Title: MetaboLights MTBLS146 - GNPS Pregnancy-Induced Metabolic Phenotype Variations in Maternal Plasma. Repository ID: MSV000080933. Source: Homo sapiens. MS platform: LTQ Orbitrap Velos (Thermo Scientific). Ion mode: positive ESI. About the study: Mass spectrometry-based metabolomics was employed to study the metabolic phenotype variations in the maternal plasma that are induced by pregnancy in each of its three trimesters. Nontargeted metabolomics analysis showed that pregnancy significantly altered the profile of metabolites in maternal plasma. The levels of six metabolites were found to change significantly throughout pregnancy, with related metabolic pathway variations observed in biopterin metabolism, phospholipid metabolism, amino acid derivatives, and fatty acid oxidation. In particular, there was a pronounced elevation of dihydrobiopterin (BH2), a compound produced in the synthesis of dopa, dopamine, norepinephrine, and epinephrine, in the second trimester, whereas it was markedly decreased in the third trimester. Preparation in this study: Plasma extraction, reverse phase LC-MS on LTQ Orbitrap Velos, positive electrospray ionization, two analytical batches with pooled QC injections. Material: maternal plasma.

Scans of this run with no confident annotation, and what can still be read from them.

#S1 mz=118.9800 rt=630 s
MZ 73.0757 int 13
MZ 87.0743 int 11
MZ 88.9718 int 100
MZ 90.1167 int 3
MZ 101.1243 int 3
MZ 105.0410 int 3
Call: Likely inorganic or metal-containing ion. This scan alone may not settle the call. Estimated probability 0.78.

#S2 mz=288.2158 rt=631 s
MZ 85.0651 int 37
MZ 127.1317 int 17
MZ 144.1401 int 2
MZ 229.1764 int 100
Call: Best ion formula, uncertain: C15H30NO4+. This scan alone may not settle the call. Some main peaks are unassigned, so the spectrum may be mixed.

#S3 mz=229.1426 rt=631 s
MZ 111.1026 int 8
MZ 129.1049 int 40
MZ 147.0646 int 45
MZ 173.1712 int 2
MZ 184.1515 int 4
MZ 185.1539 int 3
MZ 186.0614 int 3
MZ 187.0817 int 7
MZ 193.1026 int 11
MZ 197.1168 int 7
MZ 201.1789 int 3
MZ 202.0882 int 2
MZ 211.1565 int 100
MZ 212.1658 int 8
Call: Best ion formula, uncertain: C12H21O4+. This scan alone may not settle the call. Some main peaks are unassigned, so the spectrum may be mixed.

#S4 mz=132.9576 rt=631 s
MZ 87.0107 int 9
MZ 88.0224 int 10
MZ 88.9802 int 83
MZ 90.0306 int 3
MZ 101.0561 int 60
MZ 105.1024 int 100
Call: Likely inorganic or metal-containing ion. This scan alone may not settle the call. Estimated probability 0.78.

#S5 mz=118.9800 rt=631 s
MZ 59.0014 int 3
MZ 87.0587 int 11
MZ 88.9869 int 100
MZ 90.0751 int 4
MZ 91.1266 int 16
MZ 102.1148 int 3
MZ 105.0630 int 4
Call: Likely inorganic or metal-containing ion. This scan alone may not settle the call. Estimated probability 0.78.

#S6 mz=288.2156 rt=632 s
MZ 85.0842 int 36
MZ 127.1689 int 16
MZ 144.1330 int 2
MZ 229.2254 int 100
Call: Best ion formula, uncertain: C15H30NO4+. This scan alone may not settle the call. Some main peaks are unassigned, so the spectrum may be mixed.

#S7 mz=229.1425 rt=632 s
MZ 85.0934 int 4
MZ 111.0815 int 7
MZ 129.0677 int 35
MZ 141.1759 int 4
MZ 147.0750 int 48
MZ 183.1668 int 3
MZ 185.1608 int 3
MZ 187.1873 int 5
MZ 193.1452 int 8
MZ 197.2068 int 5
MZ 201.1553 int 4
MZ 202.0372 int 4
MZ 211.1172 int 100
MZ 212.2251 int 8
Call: Best ion formula, uncertain: C12H21O4+. This scan alone may not settle the call. Some main peaks are unassigned, so the spectrum may be mixed.

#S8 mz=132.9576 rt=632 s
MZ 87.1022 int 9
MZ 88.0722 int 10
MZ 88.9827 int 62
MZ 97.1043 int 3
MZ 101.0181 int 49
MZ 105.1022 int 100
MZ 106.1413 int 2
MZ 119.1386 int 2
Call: Likely inorganic or metal-containing ion. This scan alone may not settle the call. Estimated probability 0.72.

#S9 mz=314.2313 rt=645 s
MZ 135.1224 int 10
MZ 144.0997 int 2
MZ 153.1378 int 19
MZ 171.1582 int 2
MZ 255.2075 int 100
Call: Best ion formula, uncertain: C17H32NO4+. This scan alone may not settle the call. Some main peaks are unassigned, so the spectrum may be mixed.

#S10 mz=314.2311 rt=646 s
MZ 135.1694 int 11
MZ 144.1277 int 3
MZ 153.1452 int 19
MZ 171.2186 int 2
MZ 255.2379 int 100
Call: Best ion formula, uncertain: C17H32NO4+. This scan alone may not settle the call. Some main peaks are unassigned, so the spectrum may be mixed.

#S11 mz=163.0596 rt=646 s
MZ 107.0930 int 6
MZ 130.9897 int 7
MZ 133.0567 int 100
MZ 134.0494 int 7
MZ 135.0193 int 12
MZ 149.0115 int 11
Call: Best ion formula, uncertain: C6H11O5+. This scan alone may not settle the call. Some main peaks are unassigned, so the spectrum may be mixed.

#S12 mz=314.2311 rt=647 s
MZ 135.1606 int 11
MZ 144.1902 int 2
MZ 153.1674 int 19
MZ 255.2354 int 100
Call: Best ion formula, uncertain: C17H32NO4+. This scan alone may not settle the call. Some main peaks are unassigned, so the spectrum may be mixed.

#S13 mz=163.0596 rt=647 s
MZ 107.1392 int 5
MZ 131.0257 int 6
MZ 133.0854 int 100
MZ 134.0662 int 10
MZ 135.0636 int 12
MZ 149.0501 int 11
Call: Best ion formula, uncertain: C6H11O5+. This scan alone may not settle the call. Some main peaks are unassigned, so the spectrum may be mixed.

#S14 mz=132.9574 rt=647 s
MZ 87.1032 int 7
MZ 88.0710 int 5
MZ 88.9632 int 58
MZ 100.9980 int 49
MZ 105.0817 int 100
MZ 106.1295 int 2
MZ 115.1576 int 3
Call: Likely inorganic or metal-containing ion. This scan alone may not settle the call. Estimated probability 0.62.

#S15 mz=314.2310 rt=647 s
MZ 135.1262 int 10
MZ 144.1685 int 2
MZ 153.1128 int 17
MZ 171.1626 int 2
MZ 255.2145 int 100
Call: Best ion formula, uncertain: C17H32NO4+. This scan alone may not settle the call. Some main peaks are unassigned, so the spectrum may be mixed.
